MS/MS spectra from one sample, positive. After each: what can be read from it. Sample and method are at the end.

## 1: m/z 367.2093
96.0564 5
199.1792 6
227.8199 5
235.1303 41 C12H20NaO3+
255.1469 5
279.1201 100 C13H20NaO5+ loss of C5H12O
285.2730 6
318.7876 5
Interpretation: Tentative composition C18H32NaO6+. A better scan would help confirm this. Estimated probability 0.88. It comes off at 13.6 min.

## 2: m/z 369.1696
81.6721 6
82.1082 6
94.5924 7
101.2884 6
105.0695 100 C8H9+
148.5126 10
148.5237 12
173.5140 10
184.4328 6
Interpretation: Tentative composition C22H25O5+. A better scan would help confirm this. Estimated probability 0.84. It comes off at 13.5 min.

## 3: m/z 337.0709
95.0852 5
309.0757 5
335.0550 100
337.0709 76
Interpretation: Tentative composition C19H13O6+. It comes off at 13.6 min.

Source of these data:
Organism or sample type: Sorghum bicolor
MS platform: Orbitrap Fusion
Strain: accession PI56
Material: root
Method: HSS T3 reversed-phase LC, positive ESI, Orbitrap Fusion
Title: Sorghum Root Metabolomics
